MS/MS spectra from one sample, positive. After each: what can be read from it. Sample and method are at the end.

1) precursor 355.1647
120.0808 54 C8H10N+
130.0647 53 C9H8N+
148.0757 100 C9H10NO+
169.0886 61 C12H11N+•
173.0837 67 C11H11NO+•
174.0913 92 C11H12NO+
200.1069 41 C13H14NO+
208.1114 30 C15H14N+
215.1306 72 C14H17NO+•
254.1172 47 C16H16NO2+
ID: [M+H]+ of C20H22N2O4; best candidate, uncertain: Asperorydine H, CNc1cccc2c1C(=O)C1C3C(O)=C(C(C)=O)C(=O)N3C(C)(C)C1C2. Retention 632 s.
Structure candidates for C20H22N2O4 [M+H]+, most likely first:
- Asperorydine H, CNc1cccc2c1C(=O)C1C3C(O)=C(C(C)=O)C(=O)N3C(C)(C)C1C2: 0.55
- none of these: 0.45

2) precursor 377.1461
43.0169 62 C2H3O+
154.0644 46 C11H8N+
167.0738 57
173.0824 52 C11H11NO+•
174.0908 100 C11H12NO+
180.0807 87 C13H10N+
181.0866 74 C11H12NNa+•
196.1108 75 C14H14N+
220.0271 45
296.0774 44
ID: Ion formula probably C20H22N2NaO4+. This ion alone may not settle the call. Retention 632 s.

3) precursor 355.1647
120.0810 33 C8H10N+
130.0646 47 C9H8N+
148.0754 73 C9H10NO+
159.0667 18 C10H9NO+•
169.0881 50 C12H11N+•
173.0827 43 C11H11NO+•
174.0907 100 C11H12NO+
200.1059 24 C13H14NO+
215.1301 64 C14H17NO+•
254.1178 28 C16H16NO2+
ID: [M+H]+ of C20H22N2O4; best candidate, uncertain: Asperorydine H, CNc1cccc2c1C(=O)C1C3C(O)=C(C(C)=O)C(=O)N3C(C)(C)C1C2. Retention 633 s.
Structure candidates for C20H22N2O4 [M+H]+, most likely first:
- Asperorydine H, CNc1cccc2c1C(=O)C1C3C(O)=C(C(C)=O)C(=O)N3C(C)(C)C1C2: 0.55
- none of these: 0.45

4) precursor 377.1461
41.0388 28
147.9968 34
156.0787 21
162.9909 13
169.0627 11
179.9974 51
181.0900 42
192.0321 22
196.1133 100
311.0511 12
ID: Ion formula probably C20H22N2NaO4+. This ion alone may not settle the call. Retention 634 s.

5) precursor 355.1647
130.0658 10
148.0759 12 C9H10NO+
214.1227 8 C14H16NO+
215.1304 44 C14H17NO+•
216.1382 28 C14H18NO+
254.1171 34 C16H16NO2+
295.1437 6 C18H19N2O2+ (C2H4O2 lost)
309.1609 8
337.1541 72 C20H21N2O3+ (H2O lost)
355.1650 100 C20H23N2O4+ precursor
ID: [M+H]+ of C20H22N2O4; best candidate, uncertain: Asperorydine H, CNc1cccc2c1C(=O)C1C3C(O)=C(C(C)=O)C(=O)N3C(C)(C)C1C2. Retention 635 s.
Structure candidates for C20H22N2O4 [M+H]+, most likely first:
- Asperorydine H, CNc1cccc2c1C(=O)C1C3C(O)=C(C(C)=O)C(=O)N3C(C)(C)C1C2: 0.65
- none of these: 0.35

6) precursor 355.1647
120.0806 39 C8H10N+
130.0657 44 C9H8N+
148.0757 86 C9H10NO+
159.0678 36 C10H9NO+•
169.0885 70 C12H11N+•
173.0837 60 C11H11NO+•
174.0915 100 C11H12NO+
215.1301 41 C14H17NO+•
226.1224 33 C15H16NO+
254.1171 45 C16H16NO2+
ID: [M+H]+ of C20H22N2O4; best candidate, uncertain: Asperorydine H, CNc1cccc2c1C(=O)C1C3C(O)=C(C(C)=O)C(=O)N3C(C)(C)C1C2. Retention 635 s.
Structure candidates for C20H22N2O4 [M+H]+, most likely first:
- Asperorydine H, CNc1cccc2c1C(=O)C1C3C(O)=C(C(C)=O)C(=O)N3C(C)(C)C1C2: 0.53
- none of these: 0.47

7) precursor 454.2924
43.0540 8 C3H7+
44.0493 100 C2H6N+
55.0536 5 C4H7+
57.0699 44 C4H9+
62.0590 6 C2H8NO+
71.0858 14 C5H11+
85.1010 7 C6H13+
95.0851 5 C7H11+
282.2788 9 C18H36NO+
313.2733 7 C19H37O3+
ID: A weak lead: LPE 16:0, C21H44NO7P, [M+H]+. Retention 636 s.

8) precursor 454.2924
43.0533 8 C3H7+
44.0489 100 C2H6N+
55.0530 7
57.0694 45 C4H9+
69.0690 7 C5H9+
71.0846 10 C5H11+
85.1007 9 C6H13+
95.0844 10 C7H11+
282.2804 7
313.2723 6 C19H37O3+
ID: A weak lead: LPE 16:0, C21H44NO7P, [M+H]+. Retention 636 s.

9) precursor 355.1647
130.0644 8 C9H8N+
148.0750 12 C9H10NO+
169.0892 8
184.1123 19 C13H14N+
215.1303 29 C14H17NO+•
216.1380 31 C14H18NO+
254.1168 54 C16H16NO2+
313.1539 8 C18H21N2O3+ (C2H2O lost)
337.1541 85 C20H21N2O3+ (H2O lost)
355.1640 100 C20H23N2O4+ precursor
ID: [M+H]+ of C20H22N2O4; best candidate, uncertain: Asperorydine H, CNc1cccc2c1C(=O)C1C3C(O)=C(C(C)=O)C(=O)N3C(C)(C)C1C2. Retention 637 s.
Structure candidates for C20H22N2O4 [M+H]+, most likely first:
- Asperorydine H, CNc1cccc2c1C(=O)C1C3C(O)=C(C(C)=O)C(=O)N3C(C)(C)C1C2: 0.64
- none of these: 0.36

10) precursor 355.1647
120.0799 40 C8H10N+
130.0651 54 C9H8N+
148.0752 100 C9H10NO+
159.0671 31 C10H9NO+•
169.0874 72 C12H11N+•
172.0748 49 C11H10NO+
173.0827 53 C11H11NO+•
174.0903 67 C11H12NO+
184.1118 35 C13H14N+
215.1297 62 C14H17NO+•
ID: [M+H]+ of C20H22N2O4; best candidate, uncertain: Asperorydine H, CNc1cccc2c1C(=O)C1C3C(O)=C(C(C)=O)C(=O)N3C(C)(C)C1C2. Retention 637 s.
Structure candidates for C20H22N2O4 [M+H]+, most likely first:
- Asperorydine H, CNc1cccc2c1C(=O)C1C3C(O)=C(C(C)=O)C(=O)N3C(C)(C)C1C2: 0.53
- none of these: 0.47

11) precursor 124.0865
42.0121 4
42.0328 100 C2H4N+ (C4H6N2 lost)
42.0548 5
68.0575 4
83.0596 61 C4H7N2+ (C2H3N lost)
107.0616 4
124.0866 73 C6H10N3+ precursor
ID: Composition C6H10N3+; not identified further. This scan alone may not settle the call. Retention 637 s.

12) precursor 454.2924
43.0540 10 C3H7+
44.0491 100 C2H6N+
57.0328 6 C3H5O+
57.0696 27 C4H9+
62.0593 12 C2H8NO+
69.0691 8 C5H9+
71.0847 21 C5H11+
81.0692 7 C6H9+
85.1012 8 C6H13+
282.2795 7 C18H36NO+
ID: A weak lead: LPE 16:0, C21H44NO7P, [M+H]+. Retention 638 s.

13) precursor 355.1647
130.0647 6 C9H8N+
184.1103 10
200.1090 8
215.1297 68 C14H17NO+•
216.1393 24
254.1174 44 C16H16NO2+
271.1432 6 C16H19N2O2+ (C4H4O2 lost)
295.1444 8 C18H19N2O2+ (C2H4O2 lost)
337.1551 66 C20H21N2O3+ (H2O lost)
355.1656 100 C20H23N2O4+ precursor
ID: [M+H]+ of C20H22N2O4; best candidate, uncertain: Asperorydine H, CNc1cccc2c1C(=O)C1C3C(O)=C(C(C)=O)C(=O)N3C(C)(C)C1C2. Retention 638 s.
Structure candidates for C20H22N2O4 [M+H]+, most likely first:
- Asperorydine H, CNc1cccc2c1C(=O)C1C3C(O)=C(C(C)=O)C(=O)N3C(C)(C)C1C2: 0.65
- none of these: 0.35

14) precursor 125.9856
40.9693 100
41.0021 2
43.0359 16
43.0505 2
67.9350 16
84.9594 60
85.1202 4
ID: Reads as inorganic or metal-containing ion. Retention 639 s.

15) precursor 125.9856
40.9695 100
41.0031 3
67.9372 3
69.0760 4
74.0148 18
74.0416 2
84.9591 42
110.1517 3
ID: Reads as inorganic or metal-containing ion. Retention 639 s.

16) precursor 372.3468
44.0493 18 C2H6N+
55.0539 15 C4H7+
56.0482 15
57.0696 22 C4H9+
60.0444 100 C2H6NO+
69.0693 15 C5H9+
82.0652 10 C5H8N+
110.9740 9
136.9305 9
264.2682 9
ID: C22H46NO3+; most likely C22H45NO3 as [M+H]+. No structure assigned. Retention 640 s.

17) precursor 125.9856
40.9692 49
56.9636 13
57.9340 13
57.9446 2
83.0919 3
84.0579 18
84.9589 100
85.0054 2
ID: Reads as inorganic or metal-containing ion. Retention 642 s.

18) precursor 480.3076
44.0490 42 C2H6N+
55.0538 71 C4H7+
57.0330 63 C3H5O+
57.0694 59 C4H9+
67.0537 41 C5H7+
69.0692 100 C5H9+
81.0698 46 C6H9+
83.0855 64 C6H11+
95.0850 59 C7H11+
97.1007 57 C7H13+
ID: Probably LPE 18:1, C23H46NO7P, as [M+H]+. Retention 644 s.

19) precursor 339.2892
41.0381 25 C3H5+
43.0533 39 C3H7+
55.0539 98 C4H7+
57.0695 36 C4H9+
67.0533 15 C5H7+
69.0691 100 C5H9+
79.0534 13 C6H7+
81.0694 20 C6H9+
93.0691 17 C7H9+
168.0817 11
ID: C21H39O3+; most likely C21H38O3 as [M+H]+. No structure assigned. Retention 646 s.
Structure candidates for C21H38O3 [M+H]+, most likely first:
- Glycidyl oleate, CCCCCCCCC=CCCCCCCCC(=O)OCC1CO1: 0.49
- none of these: 0.51

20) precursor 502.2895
57.0330 42 C3H5O+
57.0691 37 C4H9+
67.0528 33
69.0686 31
83.0842 73
93.0695 29 C7H9+
97.1004 100 C7H13+
120.9655 95
127.1116 35 C8H15O+
339.2885 45 C21H39O3+
ID: A weak lead: PE O-18:1, C23H46NO7P, [M+Na]+. Retention 646 s.

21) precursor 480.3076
44.0492 52 C2H6N+
55.0539 74 C4H7+
57.0331 70 C3H5O+
57.0697 73 C4H9+
67.0539 43 C5H7+
69.0695 100 C5H9+
81.0697 49 C6H9+
83.0855 84 C6H11+
95.0853 58 C7H11+
97.1007 42 C7H13+
ID: Probably LPE 18:1, C23H46NO7P, as [M+H]+. Retention 647 s.

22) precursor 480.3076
44.0489 35 C2H6N+
55.0540 82 C4H7+
57.0333 72 C3H5O+
57.0695 76 C4H9+
69.0697 100 C5H9+
81.0693 63 C6H9+
83.0852 70 C6H11+
95.0852 60 C7H11+
97.1009 73 C7H13+
121.1007 43 C9H13+
ID: Probably LPE 18:1, C23H46NO7P, as [M+H]+. Retention 648 s.

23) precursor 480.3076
43.0540 30 C3H7+
44.0488 29 C2H6N+
55.0540 46 C4H7+
57.0334 48 C3H5O+
57.0695 41 C4H9+
67.0542 45 C5H7+
69.0692 100 C5H9+
83.0855 37 C6H11+
95.0854 42 C7H11+
97.1006 32 C7H13+
ID: Probably LPE 18:1, C23H46NO7P, as [M+H]+. Retention 649 s.

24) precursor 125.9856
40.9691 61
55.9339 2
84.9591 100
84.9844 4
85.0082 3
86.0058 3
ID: Reads as inorganic or metal-containing ion. Retention 650 s.

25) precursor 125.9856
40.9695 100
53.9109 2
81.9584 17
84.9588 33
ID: Reads as inorganic or metal-containing ion. Retention 651 s.

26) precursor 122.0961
41.0369 71
42.0331 44 C2H4N+ (C6H8 lost)
53.0379 18 C4H5+ (C4H7N lost)
65.0360 21
66.0453 42
77.0385 100 C6H5+ (C2H7N lost)
78.0331 17 C5H4N+ (C3H8 lost)
81.0693 17 C6H9+ (C2H3N lost)
90.0344 27
120.0804 35
ID: C8H12N+; most likely C8H11N as [M+H]+. No structure assigned. This scan alone may not settle the call. Retention 651 s.
Structure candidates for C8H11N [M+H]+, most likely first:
- 2,4,6-Trimethylpyridine, Cc1cc(C)nc(C)c1: 0.26
- 2,3,6-trimethylpyridine, Cc1ccc(C)c(C)n1: 0.06
- 2,3,5-Trimethylpyridine, Cc1cnc(C)c(C)c1: 0.04
- none of these: 0.64

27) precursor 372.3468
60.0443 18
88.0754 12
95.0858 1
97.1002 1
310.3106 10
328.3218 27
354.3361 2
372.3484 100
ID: Fragments with one fitting formula: 88.0754 C4H10NO+, 60.0443 C2H6NO+. Retention 651 s.

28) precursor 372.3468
56.0489 6 C3H6N+
57.0696 5 C4H9+
60.0442 100 C2H6NO+
88.0756 47 C4H10NO+
292.3013 6
298.3099 7 C19H40NO+ (C3H6O2 lost)
310.3116 50
328.3218 45
354.3364 5 C22H44NO2+ (H2O lost)
372.3463 10 C22H46NO3+ precursor
ID: Ion formula probably C22H46NO3+. Retention 651 s.

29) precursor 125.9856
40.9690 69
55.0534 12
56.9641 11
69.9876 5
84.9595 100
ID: Reads as inorganic or metal-containing ion. Retention 653 s.

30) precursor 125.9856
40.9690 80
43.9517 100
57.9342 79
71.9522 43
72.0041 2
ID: Reads as inorganic or metal-containing ion. Retention 653 s.

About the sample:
Sample origin: Aspergillus section Flavi
Acquired on: Agilent Quadrupole Time-of-Flight LC/MS
Run details: medium: Czapek yeast agar (CYA); time: 7 days; material: agar culture plugs; extract: isopropanol:ethyl acetate (1:3) with 1% formic acid
Title: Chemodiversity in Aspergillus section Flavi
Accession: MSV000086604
